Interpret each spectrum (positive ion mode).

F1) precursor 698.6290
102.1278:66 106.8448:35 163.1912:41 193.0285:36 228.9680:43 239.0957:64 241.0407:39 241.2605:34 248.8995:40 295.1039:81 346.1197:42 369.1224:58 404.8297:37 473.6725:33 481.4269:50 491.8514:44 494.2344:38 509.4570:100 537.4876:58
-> Tentative composition C42H84NO6+. It comes off at 13.1 min. Collision energy 23.

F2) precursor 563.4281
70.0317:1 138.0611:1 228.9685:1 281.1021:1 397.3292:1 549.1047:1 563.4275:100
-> Tentative composition C32H60NaO6+. This scan alone may not settle the call. It comes off at 13.1 min. Collision energy 23.

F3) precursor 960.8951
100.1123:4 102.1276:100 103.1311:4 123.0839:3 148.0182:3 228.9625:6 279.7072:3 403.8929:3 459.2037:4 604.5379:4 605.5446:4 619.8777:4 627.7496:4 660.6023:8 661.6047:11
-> Tentative composition C61H118NO6+. This scan alone may not settle the call. It comes off at 13.1 min. Collision energy 23.

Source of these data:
Sample origin: Homo sapiens
MS platform: Thermo Orbitrap Exploris 240
This injection: treatment: mock infection; material: cultured fibroblast cells; strain: HFF-hTERT fibroblasts; time: 48 hours post infection; sample source: Primary human fibroblast cells (HFF); chromatography: Reversed phase; Phenomenex Kinetex C18 (100 x 2.1mm,2.6um)
Data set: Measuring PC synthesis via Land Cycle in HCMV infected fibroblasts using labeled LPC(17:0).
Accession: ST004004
